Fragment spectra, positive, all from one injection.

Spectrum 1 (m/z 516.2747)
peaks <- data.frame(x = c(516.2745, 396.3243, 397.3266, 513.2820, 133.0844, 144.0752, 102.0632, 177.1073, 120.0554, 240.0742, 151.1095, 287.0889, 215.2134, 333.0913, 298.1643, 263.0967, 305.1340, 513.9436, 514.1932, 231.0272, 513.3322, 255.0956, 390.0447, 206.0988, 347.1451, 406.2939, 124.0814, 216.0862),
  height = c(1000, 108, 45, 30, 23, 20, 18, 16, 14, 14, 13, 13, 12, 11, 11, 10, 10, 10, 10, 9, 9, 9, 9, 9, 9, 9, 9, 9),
  ion = c("C27H43NNaO5S+ (precursor)", "C25H43NNaO+", NA, NA, NA, NA, NA, NA, NA, NA, NA, NA, NA, NA, NA, NA, NA, NA, NA, NA, NA, "C14H16NaO3+", NA, "C12H16NS+", NA, NA, NA, "C9H14NO5+"))
Interpretation: Ion C27H43NNaO5S+, likely [M+Na]+ of C27H43NO5S; structure open. Another ion of the same compound would help confirm this. tR 186 s.

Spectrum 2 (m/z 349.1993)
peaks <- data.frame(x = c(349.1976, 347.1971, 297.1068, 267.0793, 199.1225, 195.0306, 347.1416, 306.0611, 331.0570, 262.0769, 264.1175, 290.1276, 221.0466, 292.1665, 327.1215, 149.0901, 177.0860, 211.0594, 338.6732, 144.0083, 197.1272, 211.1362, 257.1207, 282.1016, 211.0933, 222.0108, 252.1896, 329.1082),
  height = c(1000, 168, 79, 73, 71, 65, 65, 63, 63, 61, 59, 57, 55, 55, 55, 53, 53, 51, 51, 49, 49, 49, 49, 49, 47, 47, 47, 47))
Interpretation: Best ion formula, uncertain: C20H29O5+. A better scan would help confirm this. tR 188 s.

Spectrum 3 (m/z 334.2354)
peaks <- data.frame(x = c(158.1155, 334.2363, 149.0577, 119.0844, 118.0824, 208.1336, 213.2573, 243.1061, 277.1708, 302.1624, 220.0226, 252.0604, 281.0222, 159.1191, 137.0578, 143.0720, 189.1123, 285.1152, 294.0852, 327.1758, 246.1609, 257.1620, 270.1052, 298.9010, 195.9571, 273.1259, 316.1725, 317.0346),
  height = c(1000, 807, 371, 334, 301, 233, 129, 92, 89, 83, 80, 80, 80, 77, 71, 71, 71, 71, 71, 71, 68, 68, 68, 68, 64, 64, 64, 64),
  ion = c("C8H16NO2+", "C20H32NO3+ (precursor)", "C9H9O2+", "C9H11+", NA, "C12H18NO2+", NA, NA, NA, NA, NA, NA, NA, NA, "C8H9O2+", NA, NA, NA, NA, NA, NA, NA, NA, NA, NA, NA, NA, NA))
Interpretation: Best ion formula, uncertain: C20H32NO3+. A better scan would help confirm this. tR 191 s.

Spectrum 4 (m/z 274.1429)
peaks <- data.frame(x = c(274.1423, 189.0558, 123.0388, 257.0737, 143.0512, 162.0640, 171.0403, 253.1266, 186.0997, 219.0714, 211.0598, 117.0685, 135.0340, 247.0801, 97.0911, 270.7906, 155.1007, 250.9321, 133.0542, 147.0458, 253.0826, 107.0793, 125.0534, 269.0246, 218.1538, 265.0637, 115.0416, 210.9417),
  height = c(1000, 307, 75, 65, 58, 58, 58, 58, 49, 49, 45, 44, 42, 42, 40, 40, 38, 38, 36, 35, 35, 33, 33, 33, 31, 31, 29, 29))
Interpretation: Best ion formula, uncertain: C16H20NO3+. A better scan would help confirm this. tR 192 s.

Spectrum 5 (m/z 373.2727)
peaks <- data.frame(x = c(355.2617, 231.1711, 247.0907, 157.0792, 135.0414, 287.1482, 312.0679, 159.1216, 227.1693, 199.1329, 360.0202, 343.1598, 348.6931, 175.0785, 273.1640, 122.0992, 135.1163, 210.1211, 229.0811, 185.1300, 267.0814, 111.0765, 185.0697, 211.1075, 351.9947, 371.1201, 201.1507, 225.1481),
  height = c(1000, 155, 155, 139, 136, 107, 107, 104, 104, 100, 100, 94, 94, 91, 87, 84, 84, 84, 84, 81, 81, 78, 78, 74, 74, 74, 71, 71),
  ion = c("C24H35O2+", "C16H23O+", NA, NA, NA, NA, NA, NA, NA, "C11H19O3+", NA, NA, NA, NA, NA, NA, "C10H15+", NA, NA, "C14H17+", NA, NA, NA, NA, NA, NA, NA, "C13H21O3+"))
Interpretation: Best ion formula, uncertain: C24H37O3+. tR 193 s.

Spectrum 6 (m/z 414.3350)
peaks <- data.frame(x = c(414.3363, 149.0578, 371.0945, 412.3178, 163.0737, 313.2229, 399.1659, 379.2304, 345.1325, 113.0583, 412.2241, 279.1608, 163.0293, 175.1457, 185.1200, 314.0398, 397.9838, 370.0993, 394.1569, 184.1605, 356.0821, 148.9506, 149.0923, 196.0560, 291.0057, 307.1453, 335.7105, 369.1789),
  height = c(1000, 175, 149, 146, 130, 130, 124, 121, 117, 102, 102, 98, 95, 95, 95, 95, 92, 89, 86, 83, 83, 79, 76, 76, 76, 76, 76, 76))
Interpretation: Best ion formula, uncertain: C27H44NO2+. Another ion of the same compound would help confirm this. tR 198 s.

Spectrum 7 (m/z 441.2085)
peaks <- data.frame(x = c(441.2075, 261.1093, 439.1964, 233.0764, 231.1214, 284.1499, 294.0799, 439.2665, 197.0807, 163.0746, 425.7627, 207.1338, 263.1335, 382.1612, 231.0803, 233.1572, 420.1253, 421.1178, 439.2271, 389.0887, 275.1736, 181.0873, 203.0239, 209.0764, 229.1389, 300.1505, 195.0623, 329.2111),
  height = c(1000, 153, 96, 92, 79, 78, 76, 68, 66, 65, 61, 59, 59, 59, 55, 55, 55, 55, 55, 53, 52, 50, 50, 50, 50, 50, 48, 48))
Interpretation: Best ion formula, uncertain: C20H34NaO9+. A better scan would help confirm this. tR 199 s.

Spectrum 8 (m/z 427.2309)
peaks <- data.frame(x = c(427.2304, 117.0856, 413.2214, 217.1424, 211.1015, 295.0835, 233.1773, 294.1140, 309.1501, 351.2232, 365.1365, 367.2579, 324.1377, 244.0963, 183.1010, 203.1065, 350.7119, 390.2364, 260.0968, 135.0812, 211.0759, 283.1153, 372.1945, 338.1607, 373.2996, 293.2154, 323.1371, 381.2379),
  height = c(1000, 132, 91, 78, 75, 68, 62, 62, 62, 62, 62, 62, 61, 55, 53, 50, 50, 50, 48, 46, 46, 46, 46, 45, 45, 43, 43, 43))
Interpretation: Best ion formula, uncertain: C20H36NaO8+. Another ion of the same compound would help confirm this. tR 201 s.

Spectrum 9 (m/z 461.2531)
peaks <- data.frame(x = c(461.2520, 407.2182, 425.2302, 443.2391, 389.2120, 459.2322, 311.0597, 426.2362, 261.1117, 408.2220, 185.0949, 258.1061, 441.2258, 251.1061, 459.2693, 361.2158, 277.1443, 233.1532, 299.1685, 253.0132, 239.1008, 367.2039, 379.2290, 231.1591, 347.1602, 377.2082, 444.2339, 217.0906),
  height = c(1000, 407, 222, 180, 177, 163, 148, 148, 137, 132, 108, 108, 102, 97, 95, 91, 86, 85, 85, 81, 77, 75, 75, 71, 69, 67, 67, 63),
  ion = c("C26H37O7+ (precursor)", "C26H31O4+", "C26H33O5+", "C26H35O6+", "C26H29O3+", NA, NA, NA, "C15H17O4+", NA, "C13H13O+", NA, NA, "C17H15O2+", NA, "C25H29O2+", "C16H21O4+", "C15H21O2+", NA, NA, NA, NA, "C25H31O3+", "C12H23O4+", "C23H23O3+", "C25H29O3+", NA, NA))
Interpretation: Best ion formula, uncertain: C26H37O7+. tR 204 s.

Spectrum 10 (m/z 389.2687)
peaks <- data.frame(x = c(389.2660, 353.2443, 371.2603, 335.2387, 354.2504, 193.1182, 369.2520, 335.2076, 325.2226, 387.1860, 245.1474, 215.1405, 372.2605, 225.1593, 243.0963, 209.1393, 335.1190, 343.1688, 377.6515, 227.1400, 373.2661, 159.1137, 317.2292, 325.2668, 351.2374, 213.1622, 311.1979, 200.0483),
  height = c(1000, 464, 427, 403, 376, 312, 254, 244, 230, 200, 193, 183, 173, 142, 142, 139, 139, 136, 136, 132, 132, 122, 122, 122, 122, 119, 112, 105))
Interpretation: Ion C24H37O4+, likely [M+H]+ of C24H36O4; structure open. tR 210 s.

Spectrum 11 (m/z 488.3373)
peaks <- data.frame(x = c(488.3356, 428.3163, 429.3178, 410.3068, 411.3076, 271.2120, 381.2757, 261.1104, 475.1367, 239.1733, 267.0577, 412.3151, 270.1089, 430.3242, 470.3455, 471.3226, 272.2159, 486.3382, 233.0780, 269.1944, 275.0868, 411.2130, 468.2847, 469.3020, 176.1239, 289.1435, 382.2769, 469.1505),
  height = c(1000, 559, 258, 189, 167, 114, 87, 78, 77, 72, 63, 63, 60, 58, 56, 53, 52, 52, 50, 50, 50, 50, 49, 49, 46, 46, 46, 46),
  ion = c("C29H46NO5+ (precursor)", "C27H42NO3+", NA, "C27H40NO2+", "C24H43O5+", NA, "C26H37O2+", "C15H17O4+", NA, NA, NA, NA, NA, NA, NA, NA, NA, NA, "C13H13O4+", NA, NA, NA, NA, NA, NA, "C17H21O4+", NA, NA))
Interpretation: Best ion formula, uncertain: C29H46NO5+. tR 210 s.

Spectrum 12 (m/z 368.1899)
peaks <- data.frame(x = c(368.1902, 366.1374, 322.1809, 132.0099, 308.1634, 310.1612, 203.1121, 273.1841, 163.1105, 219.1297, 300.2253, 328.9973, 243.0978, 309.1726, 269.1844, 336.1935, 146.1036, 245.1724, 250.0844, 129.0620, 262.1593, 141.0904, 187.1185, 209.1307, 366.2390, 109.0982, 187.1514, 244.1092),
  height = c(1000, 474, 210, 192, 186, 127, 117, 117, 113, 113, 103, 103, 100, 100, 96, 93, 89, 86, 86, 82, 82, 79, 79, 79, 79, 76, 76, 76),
  ion = c("C19H30NO4S+ (precursor)", NA, "C18H28NO2S+", "C4H6NO2S+", "C17H26NO2S+", NA, NA, "C18H25O2+", "C11H15O+", NA, NA, NA, NA, NA, NA, NA, NA, "C13H25O4+", NA, NA, NA, "C8H13O2+", NA, "C16H17+", NA, NA, "C11H23S+", NA))
Interpretation: Best ion formula, uncertain: C19H30NO4S+. This spectrum alone may not be enough to confirm it. tR 211 s.

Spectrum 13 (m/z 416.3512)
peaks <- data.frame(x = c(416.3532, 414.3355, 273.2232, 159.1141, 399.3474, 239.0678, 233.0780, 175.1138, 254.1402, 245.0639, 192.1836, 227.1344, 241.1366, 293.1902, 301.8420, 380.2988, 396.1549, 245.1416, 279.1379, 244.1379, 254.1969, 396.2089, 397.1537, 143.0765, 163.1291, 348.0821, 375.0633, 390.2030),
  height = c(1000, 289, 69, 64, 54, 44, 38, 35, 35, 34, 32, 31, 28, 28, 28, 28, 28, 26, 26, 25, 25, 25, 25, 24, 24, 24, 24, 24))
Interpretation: Best ion formula, uncertain: C27H46NO2+. tR 215 s.

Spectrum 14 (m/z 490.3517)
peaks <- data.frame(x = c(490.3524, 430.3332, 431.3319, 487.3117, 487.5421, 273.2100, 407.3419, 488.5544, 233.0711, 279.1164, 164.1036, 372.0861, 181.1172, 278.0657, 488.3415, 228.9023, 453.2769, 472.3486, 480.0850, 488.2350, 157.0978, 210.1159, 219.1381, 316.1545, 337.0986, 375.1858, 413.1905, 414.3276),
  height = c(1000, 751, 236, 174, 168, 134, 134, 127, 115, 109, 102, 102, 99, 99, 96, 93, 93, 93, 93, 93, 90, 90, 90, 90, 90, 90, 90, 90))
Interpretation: Best ion formula, uncertain: C29H48NO5+. A better scan would help confirm this. tR 215 s.

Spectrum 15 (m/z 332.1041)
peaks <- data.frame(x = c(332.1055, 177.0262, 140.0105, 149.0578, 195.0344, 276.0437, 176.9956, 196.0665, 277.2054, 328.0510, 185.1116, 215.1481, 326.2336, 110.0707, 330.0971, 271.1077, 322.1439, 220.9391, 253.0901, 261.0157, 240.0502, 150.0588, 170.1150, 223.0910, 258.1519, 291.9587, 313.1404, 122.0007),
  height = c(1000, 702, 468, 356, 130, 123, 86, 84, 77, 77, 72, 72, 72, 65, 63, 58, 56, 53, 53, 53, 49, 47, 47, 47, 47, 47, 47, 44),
  ion = c("C12H24NNaO4PS+ (precursor)", "C4H11NaO4P+", NA, NA, NA, "C8H16NNaO4PS+", NA, NA, NA, NA, NA, NA, NA, NA, NA, "C11H21NaO4P+", NA, NA, NA, NA, NA, NA, NA, NA, NA, NA, NA, "C2H5NO3P+"))
Interpretation: Ion C12H24NNaO4PS+, likely [M+Na]+ of C12H24NO4PS; structure open. Another ion of the same compound would help confirm this. tR 216 s.

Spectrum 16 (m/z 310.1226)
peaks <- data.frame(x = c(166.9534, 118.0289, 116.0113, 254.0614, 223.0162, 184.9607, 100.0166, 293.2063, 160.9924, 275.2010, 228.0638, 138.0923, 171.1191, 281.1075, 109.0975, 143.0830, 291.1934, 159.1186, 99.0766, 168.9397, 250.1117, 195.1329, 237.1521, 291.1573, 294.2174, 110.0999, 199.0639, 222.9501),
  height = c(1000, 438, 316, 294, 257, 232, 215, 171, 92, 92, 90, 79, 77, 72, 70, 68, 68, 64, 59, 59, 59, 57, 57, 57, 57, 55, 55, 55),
  ion = c(NA, "C7H4NO+", NA, "C8H17NO4PS+", "C7H12O4PS+", NA, NA, NA, NA, NA, NA, "C8H12NO+", "C10H19S+", NA, NA, NA, NA, "C9H19S+", NA, NA, NA, NA, NA, NA, NA, NA, NA, NA))
Interpretation: Ion C12H25NO4PS+, likely [M+H]+ of C12H24NO4PS; structure open. A better scan would help confirm this. tR 217 s.

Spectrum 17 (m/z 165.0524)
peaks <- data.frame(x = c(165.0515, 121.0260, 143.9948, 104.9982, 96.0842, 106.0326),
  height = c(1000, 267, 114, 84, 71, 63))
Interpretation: Best ion formula, uncertain: C7H10NaO3+. tR 220 s.

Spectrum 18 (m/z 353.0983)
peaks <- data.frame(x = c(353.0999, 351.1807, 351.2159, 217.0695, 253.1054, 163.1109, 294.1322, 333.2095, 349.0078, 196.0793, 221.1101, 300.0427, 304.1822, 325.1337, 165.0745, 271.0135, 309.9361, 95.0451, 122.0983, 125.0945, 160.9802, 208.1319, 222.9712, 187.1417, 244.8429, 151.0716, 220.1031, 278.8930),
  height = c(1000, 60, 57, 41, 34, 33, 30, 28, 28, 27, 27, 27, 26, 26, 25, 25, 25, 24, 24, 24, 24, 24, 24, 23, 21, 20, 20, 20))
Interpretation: The ion is C18H18NaO6+. Another ion of the same compound would help confirm this. tR 224 s.

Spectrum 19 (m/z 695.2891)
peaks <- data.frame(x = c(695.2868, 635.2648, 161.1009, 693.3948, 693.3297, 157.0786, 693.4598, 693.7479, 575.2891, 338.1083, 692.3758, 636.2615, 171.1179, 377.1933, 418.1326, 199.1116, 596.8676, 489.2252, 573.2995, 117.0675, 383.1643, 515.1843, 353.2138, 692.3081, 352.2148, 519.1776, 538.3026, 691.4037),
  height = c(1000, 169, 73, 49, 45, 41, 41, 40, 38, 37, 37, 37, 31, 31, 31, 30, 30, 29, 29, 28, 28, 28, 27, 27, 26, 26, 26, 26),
  ion = c("C32H48NaO15+ (precursor)", "C30H44NaO13+", NA, NA, NA, NA, NA, NA, NA, NA, NA, NA, NA, NA, NA, "C14H15O+", NA, NA, "C30H46NaO9+", NA, NA, "C25H32NaO10+", "C16H33O8+", NA, NA, "C24H32NaO11+", NA, NA))
Interpretation: Best ion formula, uncertain: C32H48NaO15+. A better scan would help confirm this. tR 230 s.

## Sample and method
Source: Homo sapiens
MS platform: maXis
Clinical group: healthy
Material: feces
Data set: DrugMetabolism
Repository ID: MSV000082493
